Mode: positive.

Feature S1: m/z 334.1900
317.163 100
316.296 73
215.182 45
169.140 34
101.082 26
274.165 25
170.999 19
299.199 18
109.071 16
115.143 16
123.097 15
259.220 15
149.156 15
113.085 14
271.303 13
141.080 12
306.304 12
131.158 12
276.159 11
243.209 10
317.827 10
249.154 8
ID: Mass differences fit NH3 to 317.163. Small ions: 101.082 C3H9N4+. No formula scored well. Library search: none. Elutes at 22.9 min.

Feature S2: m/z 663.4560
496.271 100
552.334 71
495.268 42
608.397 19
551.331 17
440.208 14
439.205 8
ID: Likely Tris(2,4-di-tert-butylphenyl)phosphate, CC(C)(C)c1ccc(OP(=O)(Oc2ccc(C(C)(C)C)cc2C(C)(C)C)Oc2ccc(C(C)(C)C)cc2C(C)(C)C)c(C(C)(C)C)c1 (C42H63O4P, [M+H]+). Elutes at 22.9 min.

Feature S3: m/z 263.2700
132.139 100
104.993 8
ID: Ion formula probably C14H35N2O2+. Elutes at 23.0 min.
Peak assignments: m/z 132.139 C7H18NO+

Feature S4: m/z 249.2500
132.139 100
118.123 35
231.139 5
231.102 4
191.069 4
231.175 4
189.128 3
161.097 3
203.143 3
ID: No formula scored well. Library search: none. Elutes at 23.0 min.

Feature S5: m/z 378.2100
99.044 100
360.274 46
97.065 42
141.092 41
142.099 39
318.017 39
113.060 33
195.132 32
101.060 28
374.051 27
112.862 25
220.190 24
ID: Small ions: 141.092 C8H13O2+, 113.060 C6H9O2+. No formula scored well. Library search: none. Elutes at 23.0 min.

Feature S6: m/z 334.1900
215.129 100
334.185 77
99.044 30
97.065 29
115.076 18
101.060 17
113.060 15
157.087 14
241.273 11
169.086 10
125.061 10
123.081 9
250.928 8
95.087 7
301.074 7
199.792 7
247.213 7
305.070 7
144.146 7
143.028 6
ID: Small ions: 157.087 C8H13O3+, 125.061 C7H9O2+, 123.081 C8H11O+, 115.076 C6H11O2+, 101.060 C5H9O2+. No formula scored well. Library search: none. Elutes at 23.1 min.

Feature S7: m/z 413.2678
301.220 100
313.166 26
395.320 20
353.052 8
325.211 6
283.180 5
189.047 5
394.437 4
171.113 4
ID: Ion formula probably C24H38NaO4+. This scan alone may not settle the call. Elutes at 23.1 min.

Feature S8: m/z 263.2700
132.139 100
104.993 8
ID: Ion formula probably C14H35N2O2+. Elutes at 23.1 min.
Peak assignments: m/z 132.139 C7H18NO+

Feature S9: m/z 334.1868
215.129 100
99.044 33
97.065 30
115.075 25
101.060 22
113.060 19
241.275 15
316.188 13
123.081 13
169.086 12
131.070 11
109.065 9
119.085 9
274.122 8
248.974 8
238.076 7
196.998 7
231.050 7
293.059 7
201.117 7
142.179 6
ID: Ion formula probably C15H28NO7+. The call may need more than this one scan. Elutes at 23.2 min.
Peak assignments: m/z 215.129 C11H19O4+; m/z 169.086 C9H13O3+; m/z 131.070 C6H11O3+; m/z 123.081 C8H11O+; m/z 119.085 C9H11+; m/z 115.075 C6H11O2+; m/z 113.060 C6H9O2+; m/z 109.065 C7H9O+; m/z 101.060 C5H9O2+; m/z 99.044 C5H7O2+; m/z 97.065 C6H9O+

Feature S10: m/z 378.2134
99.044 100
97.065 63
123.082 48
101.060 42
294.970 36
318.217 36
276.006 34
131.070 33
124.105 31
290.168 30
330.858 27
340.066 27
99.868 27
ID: Ion formula probably C17H32NO8+. The call may need more than this one scan. Elutes at 23.2 min.

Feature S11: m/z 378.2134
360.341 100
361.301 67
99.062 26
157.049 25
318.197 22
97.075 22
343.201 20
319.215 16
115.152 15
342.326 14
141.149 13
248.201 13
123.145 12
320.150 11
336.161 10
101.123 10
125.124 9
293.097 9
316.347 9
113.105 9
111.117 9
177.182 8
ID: Small ions: 111.117 C8H15+. No formula scored well. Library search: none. Elutes at 23.2 min.

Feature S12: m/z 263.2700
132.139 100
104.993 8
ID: Ion formula probably C14H35N2O2+. Elutes at 23.2 min.
Peak assignments: m/z 132.139 C7H18NO+

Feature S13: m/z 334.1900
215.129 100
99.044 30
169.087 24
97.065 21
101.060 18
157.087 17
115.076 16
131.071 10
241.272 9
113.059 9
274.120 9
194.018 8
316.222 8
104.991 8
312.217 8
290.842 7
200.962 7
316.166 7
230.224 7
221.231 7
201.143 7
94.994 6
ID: Small ions: 169.087 C9H13O3+, 157.087 C8H13O3+, 115.076 C6H11O2+, 97.065 C6H9O+. No formula scored well. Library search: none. Elutes at 23.3 min.

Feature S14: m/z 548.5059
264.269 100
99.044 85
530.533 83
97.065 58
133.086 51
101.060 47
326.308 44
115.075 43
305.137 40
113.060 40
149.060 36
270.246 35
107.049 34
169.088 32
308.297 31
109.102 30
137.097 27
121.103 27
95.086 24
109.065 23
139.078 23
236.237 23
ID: The ion is C35H66NO3+. This scan alone may not settle the call. Elutes at 23.5 min.
Peak assignments: m/z 308.297 C20H38NO+; m/z 264.269 C18H34N+; m/z 236.237 C16H30N+; m/z 149.060 C9H9O2+; m/z 137.097 C9H13O+; m/z 115.075 C6H11O2+; m/z 113.060 C6H9O2+; m/z 109.102 C8H13+; m/z 109.065 C7H9O+; m/z 107.049 C7H7O+; m/z 101.060 C5H9O2+; m/z 99.044 C5H7O2+; m/z 97.065 C6H9O+; m/z 95.086 C7H11+

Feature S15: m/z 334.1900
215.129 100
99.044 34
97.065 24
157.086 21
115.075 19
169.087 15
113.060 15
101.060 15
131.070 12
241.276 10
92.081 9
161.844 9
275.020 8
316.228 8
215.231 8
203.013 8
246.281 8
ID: Small ions: 157.086 C8H13O3+, 113.060 C6H9O2+. No formula scored well. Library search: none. Elutes at 23.5 min.

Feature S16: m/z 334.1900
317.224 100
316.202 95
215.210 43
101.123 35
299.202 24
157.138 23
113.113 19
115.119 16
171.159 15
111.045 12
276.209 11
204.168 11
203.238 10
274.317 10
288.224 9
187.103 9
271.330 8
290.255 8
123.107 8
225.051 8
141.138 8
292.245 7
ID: Small ions: 111.045 C6H7O2+. No formula scored well. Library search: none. Elutes at 23.5 min.

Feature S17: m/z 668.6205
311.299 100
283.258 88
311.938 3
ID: Ion formula probably C41H82NO5+. This scan alone may not settle the call. Some main peaks are unassigned, so the spectrum may be mixed. Elutes at 23.6 min.

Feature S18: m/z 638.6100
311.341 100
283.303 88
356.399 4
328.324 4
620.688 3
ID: Ion formula probably C40H80NO4+. Some main peaks are unassigned, so the spectrum may be mixed. Elutes at 23.6 min.

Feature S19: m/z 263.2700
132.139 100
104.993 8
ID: Ion formula probably C14H35N2O2+. Elutes at 23.6 min.
Peak assignments: m/z 132.139 C7H18NO+

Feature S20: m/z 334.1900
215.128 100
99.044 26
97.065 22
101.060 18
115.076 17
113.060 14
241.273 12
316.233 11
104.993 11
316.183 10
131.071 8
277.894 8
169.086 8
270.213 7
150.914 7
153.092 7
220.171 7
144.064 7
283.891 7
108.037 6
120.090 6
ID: Small ions: 131.071 C6H11O3+, 115.076 C6H11O2+. No formula scored well. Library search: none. Elutes at 23.7 min.

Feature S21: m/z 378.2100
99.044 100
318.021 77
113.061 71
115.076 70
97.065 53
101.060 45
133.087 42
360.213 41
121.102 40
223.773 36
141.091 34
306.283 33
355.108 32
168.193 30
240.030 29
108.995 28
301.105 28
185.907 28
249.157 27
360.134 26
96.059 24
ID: Small ions: 141.091 C8H13O2+, 121.102 C9H13+, 115.076 C6H11O2+, 113.061 C6H9O2+, 101.060 C5H9O2+. No formula scored well. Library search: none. Elutes at 23.7 min.

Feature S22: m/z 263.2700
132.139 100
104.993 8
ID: Ion formula probably C14H35N2O2+. Elutes at 23.8 min.
Peak assignments: m/z 132.139 C7H18NO+

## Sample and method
Instrument: LTQ Velos ETD
Method: LC-MS/MS lipidomics, positive mode
Run type: blank
Data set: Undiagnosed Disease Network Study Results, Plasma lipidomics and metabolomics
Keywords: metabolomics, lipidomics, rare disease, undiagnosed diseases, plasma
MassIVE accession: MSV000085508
